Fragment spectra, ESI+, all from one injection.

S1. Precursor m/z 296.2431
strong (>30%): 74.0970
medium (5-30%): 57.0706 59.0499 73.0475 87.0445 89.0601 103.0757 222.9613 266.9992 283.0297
Tentative composition C14H34NO5+. Another ion of the same compound would help confirm this. (p = 0.70). It comes off at 1.5 min.
Assigned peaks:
  m/z 57.0706 C4H9+
  m/z 59.0499 C3H7O+
  m/z 74.0970 C4H12N+
  m/z 87.0445 C4H7O2+
  m/z 89.0601 C4H9O2+
  m/z 103.0757 C5H11O2+

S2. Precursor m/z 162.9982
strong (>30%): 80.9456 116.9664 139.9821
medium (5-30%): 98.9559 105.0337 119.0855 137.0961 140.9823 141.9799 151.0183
Likely inorganic or metal-containing ion. (p = 0.80). It comes off at 1.7 min.

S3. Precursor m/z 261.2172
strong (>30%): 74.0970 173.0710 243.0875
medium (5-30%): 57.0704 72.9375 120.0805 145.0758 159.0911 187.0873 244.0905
Composition C13H29N2O3+; not identified further. Another ion of the same compound would help confirm this. Some main peaks are unassigned, so the spectrum may be mixed. It comes off at 1.7 min.

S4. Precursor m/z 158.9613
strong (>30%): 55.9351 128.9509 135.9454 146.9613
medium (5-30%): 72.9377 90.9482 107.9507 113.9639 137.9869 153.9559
Likely inorganic or metal-containing ion. (p = 0.80). It comes off at 1.6 min.

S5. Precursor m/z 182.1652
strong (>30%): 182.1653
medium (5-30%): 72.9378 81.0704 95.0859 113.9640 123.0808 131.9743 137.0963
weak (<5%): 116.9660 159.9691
Low-mass fragments fit 95.0859 C7H11+, 81.0704 C6H9+. No confident formula. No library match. It comes off at 1.8 min.

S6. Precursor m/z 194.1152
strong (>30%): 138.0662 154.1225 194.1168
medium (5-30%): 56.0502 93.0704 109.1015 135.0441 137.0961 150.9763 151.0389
Low-mass fragments fit 138.0662 C6H8N3O+, 109.1015 C8H13+. No confident formula. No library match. It comes off at 1.8 min.

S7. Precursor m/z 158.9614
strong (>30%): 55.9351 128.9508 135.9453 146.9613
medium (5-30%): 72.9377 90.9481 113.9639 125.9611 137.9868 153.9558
Likely inorganic or metal-containing ion. (p = 0.80). It comes off at 1.7 min.

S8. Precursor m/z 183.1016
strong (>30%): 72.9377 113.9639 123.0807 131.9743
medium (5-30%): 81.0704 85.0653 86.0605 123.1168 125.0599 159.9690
Likely formula C10H14O3 ([M+H]+, ion C10H15O3+). (p = 0.74). It comes off at 1.6 min.
Assigned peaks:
  m/z 81.0704 C6H9+
  m/z 85.0653 C5H9O+ (C5H6O2 lost)
  m/z 123.0807 C8H11O+ (C2H4O2 lost)
  m/z 125.0599 C7H9O2+ (C3H6O lost)

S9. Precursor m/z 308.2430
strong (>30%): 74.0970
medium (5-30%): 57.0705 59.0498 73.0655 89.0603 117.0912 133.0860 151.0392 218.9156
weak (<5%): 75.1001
Tentative composition C15H34NO5+. (p = 0.60). It comes off at 1.8 min.
Assigned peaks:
  m/z 57.0705 C4H9+
  m/z 59.0498 C3H7O+
  m/z 73.0655 C4H9O+
  m/z 74.0970 C4H12N+
  m/z 89.0603 C4H9O2+
  m/z 117.0912 C6H13O2+
  m/z 133.0860 C6H13O3+

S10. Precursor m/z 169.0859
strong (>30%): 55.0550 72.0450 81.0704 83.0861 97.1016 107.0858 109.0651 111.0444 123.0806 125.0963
Likely formula C9H12O3 ([M+H]+, ion C9H13O3+). (p = 0.71). It comes off at 1.8 min.
Assigned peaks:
  m/z 55.0550 C4H7+
  m/z 81.0704 C6H9+ (C3H4O3 lost)
  m/z 83.0861 C6H11+ (C3H2O3 lost)
  m/z 97.1016 C7H13+ (C2O3 lost)
  m/z 107.0858 C8H11+ (CH2O3 lost)
  m/z 109.0651 C7H9O+ (C2H4O2 lost)
  m/z 111.0444 C6H7O2+ (C3H6O lost)
  m/z 123.0806 C8H11O+ (CH2O2 lost)
  m/z 125.0963 C8H13O+ (CO2 lost)

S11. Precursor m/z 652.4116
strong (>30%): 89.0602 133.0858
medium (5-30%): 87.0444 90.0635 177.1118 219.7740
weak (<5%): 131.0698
Likely HO-PEG14-OH, OCCOCCOCCOCCOCCOCCOCCOCCOCCOCCOCCOCCOCCOCCO (C28H58O15, [M+NH4]+). Likely class: Organooxygen compounds. (p = 0.84). It comes off at 1.7 min.
Candidates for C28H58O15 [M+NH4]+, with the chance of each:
  HO-PEG14-OH, OCCOCCOCCOCCOCCOCCOCCOCCOCCOCCOCCOCCOCCOCCO, p=84%
  none of these, p=16%
Assigned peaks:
  m/z 87.0444 C4H7O2+
  m/z 89.0602 C4H9O2+ (piece *CCOCCO)
  m/z 131.0698 C6H11O3+
  m/z 133.0858 C6H13O3+ (piece *CCOCCOCCO)
  m/z 177.1118 C8H17O4+ (piece *CCOCCOCCOCCO)

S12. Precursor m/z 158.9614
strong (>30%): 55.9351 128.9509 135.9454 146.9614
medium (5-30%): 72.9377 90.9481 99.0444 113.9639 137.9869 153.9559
Likely inorganic or metal-containing ion. (p = 0.80). It comes off at 1.8 min.

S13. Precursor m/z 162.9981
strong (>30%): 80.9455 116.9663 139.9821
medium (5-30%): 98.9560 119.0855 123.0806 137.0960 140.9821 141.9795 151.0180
Likely inorganic or metal-containing ion. (p = 0.80). It comes off at 1.8 min.

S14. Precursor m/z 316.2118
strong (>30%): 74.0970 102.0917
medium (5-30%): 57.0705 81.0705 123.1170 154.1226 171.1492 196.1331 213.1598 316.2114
[M+H]+ of C16H29NO5; a weak lead is COC(=O)CCC(=O)OCCN1C(C)(C)CC(O)CC1(C)C or something close to it. (p = 0.50). It comes off at 1.7 min.
Candidates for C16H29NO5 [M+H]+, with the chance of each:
  COC(=O)CCC(=O)OCCN1C(C)(C)CC(O)CC1(C)C, p=34%
  C=C(CC(=O)OC)OOCCN1C(C)(C)CC(O)CC1(C)C, p=17%
  COC(=O)CCC(=O)OCCN1C(C)(C)CCC(O)C1(C)C, p=3%
  none of these, p=46%
Assigned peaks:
  m/z 57.0705 C4H9+
  m/z 74.0970 C4H12N+
  m/z 81.0705 C6H9+
  m/z 102.0917 C5H12NO+
  m/z 123.1170 C9H15+
  m/z 154.1226 C9H16NO+
  m/z 196.1331 C11H18NO2+
  m/z 316.2114 precursor

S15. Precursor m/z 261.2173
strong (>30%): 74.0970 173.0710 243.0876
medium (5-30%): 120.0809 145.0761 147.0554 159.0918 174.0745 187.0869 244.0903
Composition C13H29N2O3+; not identified further. Another ion of the same compound would help confirm this. Some main peaks are unassigned, so the spectrum may be mixed. It comes off at 1.8 min.

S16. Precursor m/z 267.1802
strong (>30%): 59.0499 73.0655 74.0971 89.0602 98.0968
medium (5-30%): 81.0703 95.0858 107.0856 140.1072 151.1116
Likely formula C12H26O6 ([M+H]+, ion C12H27O6+). (p = 0.77). It comes off at 1.8 min.
Assigned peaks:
  m/z 59.0499 C3H7O+
  m/z 73.0655 C4H9O+
  m/z 81.0703 C6H9+
  m/z 89.0602 C4H9O2+
  m/z 95.0858 C7H11+
  m/z 107.0856 C8H11+
  m/z 151.1116 C10H15O+

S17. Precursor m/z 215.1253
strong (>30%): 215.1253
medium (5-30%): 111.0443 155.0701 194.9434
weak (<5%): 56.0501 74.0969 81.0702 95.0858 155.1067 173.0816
Low-mass fragments fit 74.0969 C4H12N+. No confident formula. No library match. It comes off at 1.6 min.

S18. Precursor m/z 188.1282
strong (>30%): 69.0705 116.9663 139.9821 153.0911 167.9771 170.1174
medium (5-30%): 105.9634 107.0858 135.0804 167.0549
Composition C9H18NO3+; not identified further. It comes off at 1.8 min.

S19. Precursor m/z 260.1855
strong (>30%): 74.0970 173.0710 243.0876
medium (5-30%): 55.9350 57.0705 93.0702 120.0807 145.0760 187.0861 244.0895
Tentative composition C13H26NO4+. Some main peaks are unassigned, so the spectrum may be mixed. It comes off at 1.6 min.

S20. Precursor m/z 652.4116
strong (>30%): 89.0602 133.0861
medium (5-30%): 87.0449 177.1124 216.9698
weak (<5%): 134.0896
Likely HO-PEG14-OH, OCCOCCOCCOCCOCCOCCOCCOCCOCCOCCOCCOCCOCCOCCO (C28H58O15, [M+NH4]+). (p = 0.85). It comes off at 1.8 min.
Candidates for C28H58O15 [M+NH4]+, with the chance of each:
  HO-PEG14-OH, OCCOCCOCCOCCOCCOCCOCCOCCOCCOCCOCCOCCOCCOCCO, p=85%
  none of these, p=15%
Assigned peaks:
  m/z 87.0449 C4H7O2+
  m/z 89.0602 C4H9O2+ (piece *CCOCCO)
  m/z 133.0861 C6H13O3+ (piece *CCOCCOCCO)
  m/z 177.1124 C8H17O4+ (piece *CCOCCOCCOCCO)

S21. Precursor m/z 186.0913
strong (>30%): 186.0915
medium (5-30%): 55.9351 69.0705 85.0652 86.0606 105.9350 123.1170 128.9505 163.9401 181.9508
Low-mass fragments fit 123.1170 C9H15+, 86.0606 C4H8NO+, 85.0652 C5H9O+, 69.0705 C5H9+. No confident formula. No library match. It comes off at 1.6 min.

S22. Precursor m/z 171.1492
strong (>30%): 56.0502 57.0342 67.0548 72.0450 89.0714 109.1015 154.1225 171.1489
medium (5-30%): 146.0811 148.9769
Likely formula C9H18N2O ([M+H]+, ion C9H19N2O+). (p = 0.85). It comes off at 1.7 min.
Assigned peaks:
  m/z 56.0502 C3H6N+
  m/z 57.0342 C3H5O+
  m/z 67.0548 C5H7+
  m/z 72.0450 C3H6NO+ (C6H13N lost)
  m/z 89.0714 C3H9N2O+ (C6H10 lost)
  m/z 109.1015 C8H13+ (CH6N2O lost)
  m/z 154.1225 C9H16NO+ (NH3 lost)
  m/z 171.1489 precursor

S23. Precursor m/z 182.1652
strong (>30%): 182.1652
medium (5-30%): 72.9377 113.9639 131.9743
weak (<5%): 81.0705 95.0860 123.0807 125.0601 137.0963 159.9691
Low-mass fragments fit 95.0860 C7H11+, 81.0705 C6H9+. No confident formula. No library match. It comes off at 1.7 min.

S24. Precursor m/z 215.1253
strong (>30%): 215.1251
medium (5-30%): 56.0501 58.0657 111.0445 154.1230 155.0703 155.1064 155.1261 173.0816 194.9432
Low-mass fragments fit 155.0703 C8H11O3+, 58.0657 C3H8N+. No confident formula. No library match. It comes off at 1.7 min.

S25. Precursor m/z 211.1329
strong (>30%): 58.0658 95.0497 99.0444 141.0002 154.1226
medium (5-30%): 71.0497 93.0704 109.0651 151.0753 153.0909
Low-mass fragments fit 109.0651 C7H9O+, 99.0444 C5H7O2+, 95.0497 C6H7O+, 93.0704 C7H9+, 71.0497 C4H7O+, 58.0658 C3H8N+. No confident formula. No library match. It comes off at 1.6 min.

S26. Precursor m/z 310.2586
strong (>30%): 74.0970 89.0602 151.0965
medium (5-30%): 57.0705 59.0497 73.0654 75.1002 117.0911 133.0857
Low-mass fragments fit 89.0602 C4H9O2+, 74.0970 C4H12N+, 73.0654 C4H9O+, 59.0497 C3H7O+, 57.0705 C4H9+. Possible markers: 89.0602 (polyethylene glycol unit). No confident formula. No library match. It comes off at 1.8 min.

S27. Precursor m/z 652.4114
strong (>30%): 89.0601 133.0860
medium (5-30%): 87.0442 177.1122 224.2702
Likely HO-PEG14-OH, OCCOCCOCCOCCOCCOCCOCCOCCOCCOCCOCCOCCOCCOCCO (C28H58O15, [M+NH4]+). Likely class: Organooxygen compounds. (p = 0.85). It comes off at 1.6 min.
Candidates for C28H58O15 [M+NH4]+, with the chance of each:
  HO-PEG14-OH, OCCOCCOCCOCCOCCOCCOCCOCCOCCOCCOCCOCCOCCOCCO, p=85%
  none of these, p=15%
Assigned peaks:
  m/z 87.0442 C4H7O2+
  m/z 89.0601 C4H9O2+ (piece *CCOCCO)
  m/z 133.0860 C6H13O3+ (piece *CCOCCOCCO)
  m/z 177.1122 C8H17O4+ (piece *CCOCCOCCOCCO)

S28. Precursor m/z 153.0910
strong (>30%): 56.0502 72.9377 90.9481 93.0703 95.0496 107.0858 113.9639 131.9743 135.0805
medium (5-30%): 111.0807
Likely formula C9H12O2 ([M+H]+, ion C9H13O2+). (p = 0.80). It comes off at 1.8 min.
Assigned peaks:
  m/z 93.0703 C7H9+ (C2H4O2 lost)
  m/z 95.0496 C6H7O+ (C3H6O lost)
  m/z 107.0858 C8H11+ (CH2O2 lost)
  m/z 111.0807 C7H11O+ (C2H2O lost)
  m/z 135.0805 C9H11O+ (H2O lost)

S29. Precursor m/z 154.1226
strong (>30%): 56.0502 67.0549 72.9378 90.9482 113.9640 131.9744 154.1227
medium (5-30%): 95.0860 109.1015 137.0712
Composition C9H16NO+; not identified further. It comes off at 1.8 min.

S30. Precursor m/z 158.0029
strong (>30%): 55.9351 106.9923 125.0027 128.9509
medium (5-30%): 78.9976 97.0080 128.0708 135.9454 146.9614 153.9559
No confident formula. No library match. It comes off at 1.8 min.

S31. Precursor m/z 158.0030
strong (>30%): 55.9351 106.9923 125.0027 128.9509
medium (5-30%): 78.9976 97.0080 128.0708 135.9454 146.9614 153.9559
No confident formula. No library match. It comes off at 1.9 min.

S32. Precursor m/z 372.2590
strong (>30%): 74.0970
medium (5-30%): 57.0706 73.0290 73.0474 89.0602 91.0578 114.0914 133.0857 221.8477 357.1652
Composition C16H38NO8+; not identified further. This scan alone may not settle the call. (p = 0.97). It comes off at 1.7 min.
Assigned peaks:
  m/z 57.0706 C4H9+
  m/z 73.0290 C3H5O2+
  m/z 89.0602 C4H9O2+
  m/z 133.0857 C6H13O3+

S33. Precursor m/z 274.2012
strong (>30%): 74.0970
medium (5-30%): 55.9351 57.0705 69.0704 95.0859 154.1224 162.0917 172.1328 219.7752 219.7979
Likely formula C14H27NO4 ([M+H]+, ion C14H28NO4+). (p = 0.81). It comes off at 1.9 min.
Assigned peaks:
  m/z 57.0705 C4H9+
  m/z 69.0704 C5H9+
  m/z 74.0970 C4H12N+
  m/z 95.0859 C7H11+
  m/z 154.1224 C9H16NO+
  m/z 172.1328 C9H18NO2+

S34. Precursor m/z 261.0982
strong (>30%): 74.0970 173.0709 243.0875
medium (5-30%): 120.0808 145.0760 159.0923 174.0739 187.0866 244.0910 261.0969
Likely formula C12H12N4O3 ([M+H]+, ion C12H13N4O3+). It comes off at 1.8 min.

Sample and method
Source given for the study: environmental samples
Instrument: Q Exactive HF
Preparation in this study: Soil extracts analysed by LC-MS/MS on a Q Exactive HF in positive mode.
Sample: setting: forest; material: forest soil; method: positive mode LC-MS/MS, Q Exactive HF
Study: Tuebingen Forest Soil Meta-Metabolome
Accession: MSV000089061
